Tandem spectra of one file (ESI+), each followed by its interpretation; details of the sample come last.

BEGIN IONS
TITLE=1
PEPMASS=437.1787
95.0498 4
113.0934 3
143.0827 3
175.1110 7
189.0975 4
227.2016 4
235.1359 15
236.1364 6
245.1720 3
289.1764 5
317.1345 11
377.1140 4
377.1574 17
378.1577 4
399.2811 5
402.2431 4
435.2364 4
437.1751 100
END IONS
Tentative composition C20H30NaO9+. Retention 4.3 min.

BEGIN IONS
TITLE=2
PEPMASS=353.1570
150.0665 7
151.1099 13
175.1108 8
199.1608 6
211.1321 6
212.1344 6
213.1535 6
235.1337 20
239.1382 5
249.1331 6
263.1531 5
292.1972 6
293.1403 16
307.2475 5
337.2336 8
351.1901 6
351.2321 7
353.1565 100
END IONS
Tentative composition C16H26NaO7+. Retention 4.3 min.

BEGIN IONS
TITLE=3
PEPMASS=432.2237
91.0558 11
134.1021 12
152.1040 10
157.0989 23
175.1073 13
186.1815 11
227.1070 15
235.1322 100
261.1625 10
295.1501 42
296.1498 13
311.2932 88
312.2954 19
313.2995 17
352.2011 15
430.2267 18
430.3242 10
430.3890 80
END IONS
Tentative composition C20H34NO9+. Some main peaks are unassigned, so the spectrum may be mixed. Retention 4.3 min.

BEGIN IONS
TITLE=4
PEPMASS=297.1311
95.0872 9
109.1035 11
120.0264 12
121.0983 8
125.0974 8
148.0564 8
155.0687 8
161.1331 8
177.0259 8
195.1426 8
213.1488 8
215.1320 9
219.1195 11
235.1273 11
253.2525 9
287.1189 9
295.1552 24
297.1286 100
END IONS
The ion is C13H22NaO6+. This scan alone may not settle the call. Retention 4.3 min.

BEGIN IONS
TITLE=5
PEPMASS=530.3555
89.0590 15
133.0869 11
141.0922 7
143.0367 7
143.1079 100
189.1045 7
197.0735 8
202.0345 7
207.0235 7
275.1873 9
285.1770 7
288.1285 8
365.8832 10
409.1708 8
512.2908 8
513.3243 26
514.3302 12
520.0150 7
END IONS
The ion is C24H52NO11+. This scan alone may not settle the call. Retention 4.3 min.

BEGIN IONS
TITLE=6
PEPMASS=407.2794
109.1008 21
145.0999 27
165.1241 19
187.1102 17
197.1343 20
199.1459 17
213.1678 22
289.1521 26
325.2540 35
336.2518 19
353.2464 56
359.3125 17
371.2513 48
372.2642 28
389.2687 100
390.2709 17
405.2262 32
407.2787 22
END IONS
The ion is C24H39O5+. Retention 4.3 min.

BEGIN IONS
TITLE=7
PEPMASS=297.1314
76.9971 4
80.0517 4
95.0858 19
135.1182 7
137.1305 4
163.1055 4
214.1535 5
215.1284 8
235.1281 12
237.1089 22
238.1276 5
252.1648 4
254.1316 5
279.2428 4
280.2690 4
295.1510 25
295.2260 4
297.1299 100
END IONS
The ion is C13H22NaO6+. This scan alone may not settle the call. Retention 4.4 min.

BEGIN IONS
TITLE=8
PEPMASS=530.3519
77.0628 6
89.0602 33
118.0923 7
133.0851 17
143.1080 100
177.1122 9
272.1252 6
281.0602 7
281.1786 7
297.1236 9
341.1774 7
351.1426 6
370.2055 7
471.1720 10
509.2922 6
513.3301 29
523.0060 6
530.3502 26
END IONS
The ion is C24H52NO11+. This scan alone may not settle the call. Retention 4.4 min.

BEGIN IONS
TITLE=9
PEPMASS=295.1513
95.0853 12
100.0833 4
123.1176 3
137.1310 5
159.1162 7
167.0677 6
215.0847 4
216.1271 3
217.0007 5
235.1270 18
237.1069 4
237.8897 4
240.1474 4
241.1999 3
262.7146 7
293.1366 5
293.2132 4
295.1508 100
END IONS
Tentative composition C14H24NaO5+. Retention 4.4 min.

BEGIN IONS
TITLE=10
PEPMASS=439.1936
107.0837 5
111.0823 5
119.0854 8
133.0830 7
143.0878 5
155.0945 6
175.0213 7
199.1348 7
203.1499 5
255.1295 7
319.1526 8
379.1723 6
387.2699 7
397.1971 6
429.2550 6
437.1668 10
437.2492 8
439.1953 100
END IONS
Tentative composition C20H32NaO9+. This scan alone may not settle the call. Retention 4.4 min.

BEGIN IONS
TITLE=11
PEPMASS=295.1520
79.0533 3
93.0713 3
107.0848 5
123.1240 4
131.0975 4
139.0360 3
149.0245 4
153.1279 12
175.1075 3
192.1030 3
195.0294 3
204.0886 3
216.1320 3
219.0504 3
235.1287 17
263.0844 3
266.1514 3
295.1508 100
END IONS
Tentative composition C14H24NaO5+. Retention 4.4 min.

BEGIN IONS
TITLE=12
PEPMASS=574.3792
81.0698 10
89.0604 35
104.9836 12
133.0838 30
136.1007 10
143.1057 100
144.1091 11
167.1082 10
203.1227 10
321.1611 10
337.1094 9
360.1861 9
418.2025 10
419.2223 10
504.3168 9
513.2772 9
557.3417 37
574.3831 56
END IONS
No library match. Formula: undetermined. Fragments with one fitting formula: 89.0604 C4H9O2+, 81.0698 C6H9+. Commonly read as 89.0604 (polyethylene glycol unit), though other structures fit. Retention 4.4 min.

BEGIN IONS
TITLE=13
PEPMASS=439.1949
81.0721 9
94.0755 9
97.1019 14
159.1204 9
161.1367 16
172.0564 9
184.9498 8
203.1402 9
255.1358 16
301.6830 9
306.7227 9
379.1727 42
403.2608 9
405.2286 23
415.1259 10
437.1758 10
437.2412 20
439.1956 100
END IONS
Tentative composition C20H32NaO9+. This scan alone may not settle the call. Retention 4.4 min.

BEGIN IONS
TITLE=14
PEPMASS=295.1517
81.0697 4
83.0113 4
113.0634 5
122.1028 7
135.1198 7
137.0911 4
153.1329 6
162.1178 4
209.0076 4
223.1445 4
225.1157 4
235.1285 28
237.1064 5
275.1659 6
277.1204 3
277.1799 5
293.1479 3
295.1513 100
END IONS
Tentative composition C14H24NaO5+. This scan alone may not settle the call. Retention 4.4 min.

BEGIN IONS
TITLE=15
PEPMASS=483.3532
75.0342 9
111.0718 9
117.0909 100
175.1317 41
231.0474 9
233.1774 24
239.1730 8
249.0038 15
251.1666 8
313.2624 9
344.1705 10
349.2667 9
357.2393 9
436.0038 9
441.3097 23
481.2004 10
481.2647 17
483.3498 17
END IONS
[M+H]+ of C24H50O9, probably PPG (8), CC(O)COC(C)COC(C)COC(C)COC(C)COC(C)COC(C)COC(C)CO. Class: Organooxygen compounds. Estimated probability 0.80. Retention 4.4 min.
Peak assignments: 117.0909 C6H13O2+; 175.1317 C9H19O3+; 483.3498 C24H51O9+ (precursor)
Structure candidates for C24H50O9 [M+H]+, most likely first: PPG (8), CC(O)COC(C)COC(C)COC(C)COC(C)COC(C)COC(C)COC(C)CO: 80%; CC(O)COC(C)COC(C)COC(C)COCC(C)OCC(C)OCC(C)OCC(C)O: 3%; other: 17%

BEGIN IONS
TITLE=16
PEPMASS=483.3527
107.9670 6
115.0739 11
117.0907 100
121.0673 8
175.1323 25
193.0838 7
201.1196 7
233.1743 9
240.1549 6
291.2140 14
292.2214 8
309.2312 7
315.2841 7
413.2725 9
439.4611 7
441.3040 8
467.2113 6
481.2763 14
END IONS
[M+H]+ of C24H50O9, probably PPG (8), CC(O)COC(C)COC(C)COC(C)COC(C)COC(C)COC(C)COC(C)CO. Class: Organooxygen compounds. Estimated probability 0.83. Retention 4.5 min.
Peak assignments: 117.0907 C6H13O2+; 175.1323 C9H19O3+; 233.1743 C12H25O4+; 413.2725 C19H41O9+ (loss of C5H10); 441.3040 C21H45O9+ (loss of C3H6)
Structure candidates for C24H50O9 [M+H]+, most likely first: PPG (8), CC(O)COC(C)COC(C)COC(C)COC(C)COC(C)COC(C)COC(C)CO: 83%; CC(O)COC(C)COC(C)COC(C)COCC(C)OCC(C)OCC(C)OCC(C)O: 5%; other: 12%

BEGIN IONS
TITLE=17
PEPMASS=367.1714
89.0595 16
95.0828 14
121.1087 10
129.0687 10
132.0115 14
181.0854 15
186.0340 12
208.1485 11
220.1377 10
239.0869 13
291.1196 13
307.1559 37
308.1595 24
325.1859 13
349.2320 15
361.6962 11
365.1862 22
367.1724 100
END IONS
Tentative composition C17H28NaO7+. This scan alone may not settle the call. Retention 4.5 min.

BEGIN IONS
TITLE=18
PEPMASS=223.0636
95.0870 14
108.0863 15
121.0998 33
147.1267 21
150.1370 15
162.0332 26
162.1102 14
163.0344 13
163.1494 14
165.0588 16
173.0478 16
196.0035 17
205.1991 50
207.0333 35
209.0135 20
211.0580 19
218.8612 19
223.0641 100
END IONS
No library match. Formula: undetermined. Retention 4.5 min.

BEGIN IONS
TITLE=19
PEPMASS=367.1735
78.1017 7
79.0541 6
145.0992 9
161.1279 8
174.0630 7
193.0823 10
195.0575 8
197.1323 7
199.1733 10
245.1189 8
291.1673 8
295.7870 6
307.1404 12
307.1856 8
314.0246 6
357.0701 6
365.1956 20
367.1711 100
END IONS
Tentative composition C17H28NaO7+. This scan alone may not settle the call. Retention 4.5 min.

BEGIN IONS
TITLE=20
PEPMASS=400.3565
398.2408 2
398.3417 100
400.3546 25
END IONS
The ion is C27H46NO+. This scan alone may not settle the call. Retention 4.5 min.

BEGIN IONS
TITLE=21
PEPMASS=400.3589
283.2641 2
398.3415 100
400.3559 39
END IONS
The ion is C27H46NO+. This scan alone may not settle the call. Retention 4.5 min.

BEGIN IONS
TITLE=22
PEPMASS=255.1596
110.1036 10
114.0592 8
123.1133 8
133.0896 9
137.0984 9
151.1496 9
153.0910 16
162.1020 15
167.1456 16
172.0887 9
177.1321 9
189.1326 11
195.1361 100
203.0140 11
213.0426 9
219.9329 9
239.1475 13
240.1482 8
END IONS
Tentative composition C14H23O4+. This scan alone may not settle the call. Retention 4.5 min.

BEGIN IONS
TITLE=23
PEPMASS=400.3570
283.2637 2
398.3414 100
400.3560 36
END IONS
Tentative composition C27H46NO+. Retention 4.5 min.

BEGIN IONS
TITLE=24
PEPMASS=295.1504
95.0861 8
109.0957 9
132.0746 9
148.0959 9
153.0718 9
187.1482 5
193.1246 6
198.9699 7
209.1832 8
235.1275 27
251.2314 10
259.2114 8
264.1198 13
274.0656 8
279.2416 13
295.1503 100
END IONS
Tentative composition C14H24NaO5+. This scan alone may not settle the call. Retention 4.6 min.

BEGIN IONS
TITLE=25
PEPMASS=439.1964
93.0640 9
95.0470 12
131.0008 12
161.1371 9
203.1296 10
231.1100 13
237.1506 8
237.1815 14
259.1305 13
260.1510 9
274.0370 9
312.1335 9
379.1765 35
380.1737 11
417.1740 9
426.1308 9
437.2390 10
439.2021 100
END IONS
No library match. Formula: undetermined. Mass differences fit C2H4O2 to 379.1765. Retention 4.6 min.

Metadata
Species: Homo sapiens
MS platform: maXis impact HD
Preparation in this study: Fecal swabs extracted with 90% ethanol, sonicated, dried and resuspended. Reverse-phase UHPLC (Kinetex C18) with a Bruker maXis Impact HD qTOF, positive ESI, data-dependent MS/MS, 13 min gradient.
Study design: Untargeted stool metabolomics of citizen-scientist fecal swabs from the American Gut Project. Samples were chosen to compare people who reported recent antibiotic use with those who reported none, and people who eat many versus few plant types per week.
Material: stool (fecal swab)
Method: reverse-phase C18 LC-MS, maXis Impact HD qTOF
Extract: 90% ethanol-water
Project: American Gut Phase 1 - Metabolomics
Accession: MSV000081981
